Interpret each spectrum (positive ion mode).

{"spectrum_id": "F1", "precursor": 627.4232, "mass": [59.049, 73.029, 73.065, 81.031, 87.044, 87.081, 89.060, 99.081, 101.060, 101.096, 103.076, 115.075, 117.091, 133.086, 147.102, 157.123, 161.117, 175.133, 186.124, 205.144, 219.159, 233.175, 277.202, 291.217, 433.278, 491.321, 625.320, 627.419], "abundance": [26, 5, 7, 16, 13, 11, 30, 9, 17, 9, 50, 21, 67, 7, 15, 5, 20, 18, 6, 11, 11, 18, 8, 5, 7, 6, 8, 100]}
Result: Small ions: 89.060 C4H9O2+, 87.044 C4H7O2+, 73.029 C3H5O2+, 59.049 C3H7O+. Commonly read as 89.060 (polyethylene glycol unit), though other structures fit. No confident formula. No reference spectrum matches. It comes off at 46.5 min.

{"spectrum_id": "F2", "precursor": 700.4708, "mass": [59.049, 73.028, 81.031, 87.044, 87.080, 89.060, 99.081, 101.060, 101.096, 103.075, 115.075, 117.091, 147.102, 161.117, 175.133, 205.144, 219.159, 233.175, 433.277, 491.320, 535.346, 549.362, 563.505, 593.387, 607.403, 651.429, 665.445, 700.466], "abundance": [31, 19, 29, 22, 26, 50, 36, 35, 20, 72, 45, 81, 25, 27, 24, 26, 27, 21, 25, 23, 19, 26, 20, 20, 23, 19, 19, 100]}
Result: Small ions: 89.060 C4H9O2+, 87.044 C4H7O2+, 73.028 C3H5O2+, 59.049 C3H7O+. Commonly read as 89.060 (polyethylene glycol unit), though other structures fit. Tentative formulas, best first: C37H66NO11+ (95% of fragment height). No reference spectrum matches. It comes off at 46.5 min.

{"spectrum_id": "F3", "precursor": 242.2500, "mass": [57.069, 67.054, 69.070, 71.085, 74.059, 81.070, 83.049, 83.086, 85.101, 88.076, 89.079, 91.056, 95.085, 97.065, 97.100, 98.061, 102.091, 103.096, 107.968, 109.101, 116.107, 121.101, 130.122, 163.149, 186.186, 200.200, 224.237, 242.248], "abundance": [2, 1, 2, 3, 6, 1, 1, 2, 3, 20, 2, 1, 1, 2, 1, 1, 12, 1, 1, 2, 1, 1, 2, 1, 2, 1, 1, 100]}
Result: [M+H]+ of C15H31NO; a weak lead is Pentadecanamide, CCCCCCCCCCCCCCC(N)=O or something close to it. Likely class: Fatty Acyls. (p = 0.52). It comes off at 46.5 min.
Peaks:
- 242.248: C15H32NO+ (precursor)
- 224.237: C15H30N+ (loss of H2O)
- 200.200: C12H26NO+ (loss of C3H6)
- 186.186: C11H24NO+ (loss of C4H8)
- 130.122: C7H16NO+
- 121.101: C9H13+
- 109.101: C8H13+
- 102.091: C5H12NO+
- 97.100: C7H13+
- 97.065: C6H9O+
- 95.085: C7H11+
- 88.076: C4H10NO+
- 85.101: C6H13+
- 83.086: C6H11+
- 74.059: C3H8NO+
- 71.085: C5H11+
- 69.070: C5H9+
- 67.054: C5H7+
- 57.069: C4H9+
Structure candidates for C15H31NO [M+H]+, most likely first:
- Pentadecanamide, CCCCCCCCCCCCCCC(N)=O (28%)
- something else (72%)

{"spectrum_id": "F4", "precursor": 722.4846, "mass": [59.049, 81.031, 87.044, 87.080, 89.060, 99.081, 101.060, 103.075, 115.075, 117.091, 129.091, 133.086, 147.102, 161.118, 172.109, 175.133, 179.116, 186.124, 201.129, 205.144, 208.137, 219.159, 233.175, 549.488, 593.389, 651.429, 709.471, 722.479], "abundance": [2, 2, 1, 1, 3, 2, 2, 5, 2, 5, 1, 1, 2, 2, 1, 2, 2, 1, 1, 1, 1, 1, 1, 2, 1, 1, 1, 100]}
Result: Small ions: 89.060 C4H9O2+, 87.044 C4H7O2+, 59.049 C3H7O+. Commonly read as 89.060 (polyethylene glycol unit), though other structures fit. No confident formula. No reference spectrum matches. It comes off at 46.5 min.

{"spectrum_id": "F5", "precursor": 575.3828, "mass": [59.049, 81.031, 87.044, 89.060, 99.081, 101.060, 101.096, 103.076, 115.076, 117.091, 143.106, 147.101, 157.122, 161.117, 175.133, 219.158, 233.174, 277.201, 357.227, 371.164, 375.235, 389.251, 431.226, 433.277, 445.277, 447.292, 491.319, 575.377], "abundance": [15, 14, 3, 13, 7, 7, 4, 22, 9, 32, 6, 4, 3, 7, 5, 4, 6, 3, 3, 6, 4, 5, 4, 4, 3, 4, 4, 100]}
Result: Tentative formulas, best first: C30H55O10+ (89% of fragment height). If right, neutral C30H54O10, [M+H]+. If C30H55O10+: peaks explained: 491.319 C25H47O9+, 447.292 C23H43O8+, 445.277 C23H41O8+, 433.277 C22H41O8+, 431.226 C21H35O9+, 389.251 C20H37O7+, 375.235 C19H35O7+, 357.227 C19H33O6+, 277.201 C14H29O5+, 233.174 C12H25O4+, 219.158 C11H23O4+, 175.133 C9H19O3+, 161.117 C8H17O3+, 157.122 C9H17O2+, 147.101 C7H15O3+, 143.106 C8H15O2+, 117.091 C6H13O2+, 115.076 C6H11O2+, 103.076 C5H11O2+, 101.096 C6H13O+, 101.060 C5H9O2+, 99.081 C6H11O+, 89.060 C4H9O2+, 87.044 C4H7O2+, 59.049 C3H7O+. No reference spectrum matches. It comes off at 46.6 min.

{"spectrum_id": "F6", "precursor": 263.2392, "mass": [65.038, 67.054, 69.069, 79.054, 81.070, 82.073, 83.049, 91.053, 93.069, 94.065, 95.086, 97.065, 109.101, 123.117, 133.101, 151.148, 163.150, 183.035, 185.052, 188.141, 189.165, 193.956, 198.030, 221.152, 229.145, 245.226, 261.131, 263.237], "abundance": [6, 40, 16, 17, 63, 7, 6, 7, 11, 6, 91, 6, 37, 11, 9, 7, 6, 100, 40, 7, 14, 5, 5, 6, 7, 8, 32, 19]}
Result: Composition C18H31O+; not identified further. (p = 1.00). It comes off at 46.6 min.
Peaks:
- 263.237: C18H31O+ (precursor)
- 245.226: C18H29+ (loss of H2O)
- 189.165: C14H21+ (loss of C4H10O)
- 151.148: C11H19+
- 133.101: C10H13+
- 123.117: C9H15+
- 109.101: C8H13+
- 97.065: C6H9O+
- 95.086: C7H11+
- 93.069: C7H9+
- 91.053: C7H7+
- 83.049: C5H7O+
- 81.070: C6H9+
- 79.054: C6H7+
- 69.069: C5H9+
- 67.054: C5H7+
- 65.038: C5H5+

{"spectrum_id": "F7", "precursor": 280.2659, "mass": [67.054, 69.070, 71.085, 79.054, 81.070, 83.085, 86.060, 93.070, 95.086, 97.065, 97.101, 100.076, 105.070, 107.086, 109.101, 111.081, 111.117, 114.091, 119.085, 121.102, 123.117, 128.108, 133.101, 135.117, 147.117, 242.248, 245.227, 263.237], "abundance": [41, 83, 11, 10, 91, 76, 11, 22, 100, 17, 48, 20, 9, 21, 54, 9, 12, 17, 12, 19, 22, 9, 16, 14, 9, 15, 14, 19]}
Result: Composition C18H34NO+; not identified further. Likely class: Fatty Acyls. (p = 1.00). It comes off at 46.6 min.
Peaks:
- 263.237: C18H31O+ (loss of NH3)
- 245.227: C18H29+ (loss of H2O + NH3)
- 242.248: C15H32NO+ (loss of C3H2)
- 147.117: C11H15+
- 135.117: C10H15+
- 133.101: C10H13+
- 128.108: C7H14NO+
- 123.117: C9H15+
- 121.102: C9H13+
- 119.085: C9H11+
- 114.091: C6H12NO+
- 111.117: C8H15+
- 111.081: C7H11O+
- 109.101: C8H13+
- 107.086: C8H11+
- 105.070: C8H9+
- 100.076: C5H10NO+
- 97.101: C7H13+
- 97.065: C6H9O+
- 95.086: C7H11+
- 93.070: C7H9+
- 86.060: C4H8NO+
- 83.085: C6H11+
- 81.070: C6H9+
- 79.054: C6H7+
- 71.085: C5H11+
- 69.070: C5H9+
- 67.054: C5H7+

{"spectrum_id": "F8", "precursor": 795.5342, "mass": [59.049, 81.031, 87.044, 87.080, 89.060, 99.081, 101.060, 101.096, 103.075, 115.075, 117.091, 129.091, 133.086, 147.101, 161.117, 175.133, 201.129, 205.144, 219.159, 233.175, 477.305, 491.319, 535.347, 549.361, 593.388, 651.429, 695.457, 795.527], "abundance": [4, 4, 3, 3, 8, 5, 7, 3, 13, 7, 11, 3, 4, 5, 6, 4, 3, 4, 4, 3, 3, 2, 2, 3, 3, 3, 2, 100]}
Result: Small ions: 89.060 C4H9O2+, 87.044 C4H7O2+, 59.049 C3H7O+. Commonly read as 89.060 (polyethylene glycol unit), though other structures fit. No confident formula. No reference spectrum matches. It comes off at 46.7 min.

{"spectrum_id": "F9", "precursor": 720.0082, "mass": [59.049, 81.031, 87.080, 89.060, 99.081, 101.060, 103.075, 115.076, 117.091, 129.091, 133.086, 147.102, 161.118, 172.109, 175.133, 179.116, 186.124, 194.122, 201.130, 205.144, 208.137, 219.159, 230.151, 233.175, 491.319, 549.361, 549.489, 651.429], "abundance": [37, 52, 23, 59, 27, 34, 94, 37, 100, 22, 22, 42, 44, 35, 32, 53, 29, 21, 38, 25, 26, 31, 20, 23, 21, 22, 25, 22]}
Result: Small ions: 89.060 C4H9O2+, 59.049 C3H7O+. Commonly read as 89.060 (polyethylene glycol unit), though other structures fit. No confident formula. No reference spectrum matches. It comes off at 46.7 min.

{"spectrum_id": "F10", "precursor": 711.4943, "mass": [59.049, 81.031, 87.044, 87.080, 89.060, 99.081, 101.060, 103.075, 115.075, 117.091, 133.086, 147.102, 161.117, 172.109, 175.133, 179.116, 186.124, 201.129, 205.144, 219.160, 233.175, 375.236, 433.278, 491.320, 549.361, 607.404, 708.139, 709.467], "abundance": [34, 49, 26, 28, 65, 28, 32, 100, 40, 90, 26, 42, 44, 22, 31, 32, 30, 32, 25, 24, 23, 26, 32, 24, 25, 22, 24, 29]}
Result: Small ions: 89.060 C4H9O2+, 87.044 C4H7O2+, 59.049 C3H7O+. Commonly read as 89.060 (polyethylene glycol unit), though other structures fit. No confident formula. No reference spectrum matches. It comes off at 46.7 min.

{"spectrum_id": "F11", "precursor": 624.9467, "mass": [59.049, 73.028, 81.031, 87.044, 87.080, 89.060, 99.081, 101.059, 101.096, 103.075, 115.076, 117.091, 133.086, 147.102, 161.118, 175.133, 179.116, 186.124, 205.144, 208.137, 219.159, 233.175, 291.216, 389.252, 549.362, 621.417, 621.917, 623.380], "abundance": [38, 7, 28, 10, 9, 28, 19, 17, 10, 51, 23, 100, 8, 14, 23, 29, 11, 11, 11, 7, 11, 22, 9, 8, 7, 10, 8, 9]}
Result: Small ions: 89.060 C4H9O2+, 87.044 C4H7O2+, 73.028 C3H5O2+, 59.049 C3H7O+. Commonly read as 89.060 (polyethylene glycol unit), though other structures fit. No confident formula. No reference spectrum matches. It comes off at 46.8 min.

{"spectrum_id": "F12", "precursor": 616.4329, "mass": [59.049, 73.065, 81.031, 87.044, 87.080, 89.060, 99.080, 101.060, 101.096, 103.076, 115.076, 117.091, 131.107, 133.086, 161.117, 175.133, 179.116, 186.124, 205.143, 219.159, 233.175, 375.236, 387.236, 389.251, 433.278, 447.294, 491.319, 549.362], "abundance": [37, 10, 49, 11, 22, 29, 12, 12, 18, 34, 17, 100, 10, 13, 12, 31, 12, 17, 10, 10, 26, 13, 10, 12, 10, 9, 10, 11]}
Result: Small ions: 89.060 C4H9O2+, 87.044 C4H7O2+, 59.049 C3H7O+. Commonly read as 89.060 (polyethylene glycol unit), though other structures fit. No confident formula. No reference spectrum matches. It comes off at 46.8 min.

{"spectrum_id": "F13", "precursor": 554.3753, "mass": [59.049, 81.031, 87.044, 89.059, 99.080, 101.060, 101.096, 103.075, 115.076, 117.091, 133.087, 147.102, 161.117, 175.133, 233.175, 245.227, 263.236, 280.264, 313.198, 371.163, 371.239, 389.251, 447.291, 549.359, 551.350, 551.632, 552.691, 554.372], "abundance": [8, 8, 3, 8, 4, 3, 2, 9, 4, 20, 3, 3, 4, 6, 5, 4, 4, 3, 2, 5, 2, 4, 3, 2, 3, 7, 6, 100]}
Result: Small ions: 133.087 C6H13O3+, 115.076 C6H11O2+, 101.060 C5H9O2+, 89.059 C4H9O2+, 87.044 C4H7O2+, 59.049 C3H7O+. Commonly read as 133.087 (polyethylene glycol unit), 89.059 (polyethylene glycol unit), though other structures fit. No confident formula. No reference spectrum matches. It comes off at 46.9 min.

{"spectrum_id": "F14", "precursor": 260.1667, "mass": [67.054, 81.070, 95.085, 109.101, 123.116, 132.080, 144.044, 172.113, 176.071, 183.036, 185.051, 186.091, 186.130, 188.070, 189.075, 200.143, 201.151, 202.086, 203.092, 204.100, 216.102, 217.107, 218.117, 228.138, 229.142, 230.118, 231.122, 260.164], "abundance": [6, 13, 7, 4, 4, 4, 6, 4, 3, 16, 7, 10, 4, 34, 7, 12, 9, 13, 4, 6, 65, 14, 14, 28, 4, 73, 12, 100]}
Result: Ion C16H22NO2+, likely [M+H]+ of C16H21NO2; structure open. (p = 0.83). It comes off at 47.0 min.
Peaks:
- 260.164: C16H22NO2+ (precursor)
- 230.118: C14H16NO2+ (loss of C2H6)
- 228.138: C15H18NO+ (loss of CH4O)
- 218.117: C13H16NO2+ (loss of C3H6)
- 216.102: C13H14NO2+ (loss of C3H8)
- 202.086: C12H12NO2+ (loss of C4H10)
- 201.151: C14H19N+•
- 200.143: C14H18N+ (loss of C2H4O2)
- 188.070: C11H10NO2+ (loss of C5H12)
- 186.091: C12H12NO+ (loss of C4H10O)
- 176.071: C10H10NO2+ (loss of C6H12)
- 172.113: C12H14N+ (loss of C4H8O2)
- 144.044: C9H6NO+
- 123.116: C9H15+
- 109.101: C8H13+
- 95.085: C7H11+
- 81.070: C6H9+
- 67.054: C5H7+

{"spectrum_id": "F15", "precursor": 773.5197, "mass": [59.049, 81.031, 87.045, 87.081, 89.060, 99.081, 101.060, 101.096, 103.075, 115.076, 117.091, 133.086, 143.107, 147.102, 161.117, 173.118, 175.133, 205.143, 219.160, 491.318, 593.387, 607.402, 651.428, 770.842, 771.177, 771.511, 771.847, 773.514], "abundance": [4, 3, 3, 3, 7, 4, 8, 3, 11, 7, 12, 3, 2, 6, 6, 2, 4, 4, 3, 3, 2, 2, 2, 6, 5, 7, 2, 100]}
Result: Small ions: 173.118 C9H17O3+, 89.060 C4H9O2+, 87.045 C4H7O2+, 59.049 C3H7O+. Commonly read as 89.060 (polyethylene glycol unit), though other structures fit. No confident formula. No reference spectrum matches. It comes off at 47.1 min.

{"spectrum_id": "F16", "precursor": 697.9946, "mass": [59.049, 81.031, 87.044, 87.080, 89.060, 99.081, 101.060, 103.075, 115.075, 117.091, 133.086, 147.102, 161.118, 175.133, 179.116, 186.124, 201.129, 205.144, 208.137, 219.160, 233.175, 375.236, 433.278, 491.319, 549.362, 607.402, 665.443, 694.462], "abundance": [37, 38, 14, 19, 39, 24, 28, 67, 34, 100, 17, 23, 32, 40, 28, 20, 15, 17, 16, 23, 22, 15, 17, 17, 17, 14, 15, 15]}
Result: Small ions: 89.060 C4H9O2+, 87.044 C4H7O2+, 59.049 C3H7O+. Commonly read as 89.060 (polyethylene glycol unit), though other structures fit. No confident formula. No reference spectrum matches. It comes off at 47.2 min.

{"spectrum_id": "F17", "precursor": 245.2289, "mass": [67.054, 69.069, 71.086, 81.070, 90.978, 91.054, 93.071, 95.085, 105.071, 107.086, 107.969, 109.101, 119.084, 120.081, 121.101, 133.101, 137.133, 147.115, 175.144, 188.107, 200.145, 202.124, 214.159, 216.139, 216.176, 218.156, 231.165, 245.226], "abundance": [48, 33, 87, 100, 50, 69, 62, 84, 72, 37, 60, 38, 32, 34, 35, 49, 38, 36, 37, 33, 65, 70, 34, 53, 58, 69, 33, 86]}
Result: Small ions: 137.133 C10H17+, 93.071 C7H9+, 81.070 C6H9+, 71.086 C5H11+. No confident formula. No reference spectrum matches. It comes off at 47.3 min.

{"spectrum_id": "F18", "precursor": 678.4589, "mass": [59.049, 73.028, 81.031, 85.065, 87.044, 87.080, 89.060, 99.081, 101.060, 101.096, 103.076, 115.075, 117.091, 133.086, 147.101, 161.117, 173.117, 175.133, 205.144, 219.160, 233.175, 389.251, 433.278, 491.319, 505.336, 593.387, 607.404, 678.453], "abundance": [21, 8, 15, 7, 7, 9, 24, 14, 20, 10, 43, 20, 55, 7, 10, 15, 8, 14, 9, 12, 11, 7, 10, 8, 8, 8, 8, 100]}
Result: Small ions: 89.060 C4H9O2+, 87.044 C4H7O2+, 73.028 C3H5O2+, 59.049 C3H7O+. Commonly read as 89.060 (polyethylene glycol unit), though other structures fit. Tentative formulas, best first: C38H64NO9+ (95% of fragment height). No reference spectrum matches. It comes off at 47.4 min.

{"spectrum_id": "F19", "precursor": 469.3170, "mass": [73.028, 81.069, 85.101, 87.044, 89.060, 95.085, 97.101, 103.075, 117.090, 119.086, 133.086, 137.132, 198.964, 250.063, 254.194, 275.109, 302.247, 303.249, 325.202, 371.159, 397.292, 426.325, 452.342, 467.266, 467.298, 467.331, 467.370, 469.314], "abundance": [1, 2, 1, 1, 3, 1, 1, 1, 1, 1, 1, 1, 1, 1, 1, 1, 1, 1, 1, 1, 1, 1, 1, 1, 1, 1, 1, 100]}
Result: Small ions: 119.086 C9H11+, 97.101 C7H13+, 95.085 C7H11+, 89.060 C4H9O2+, 87.044 C4H7O2+, 85.101 C6H13+, 73.028 C3H5O2+. Commonly read as 89.060 (polyethylene glycol unit), though other structures fit. No confident formula. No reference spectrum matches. It comes off at 47.4 min.

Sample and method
Species: Nocardia
Mass spectrometer: maXis
Preparation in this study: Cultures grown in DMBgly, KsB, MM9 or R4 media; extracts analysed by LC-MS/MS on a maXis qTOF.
Strain: IFM0406
Medium: MM9
Project: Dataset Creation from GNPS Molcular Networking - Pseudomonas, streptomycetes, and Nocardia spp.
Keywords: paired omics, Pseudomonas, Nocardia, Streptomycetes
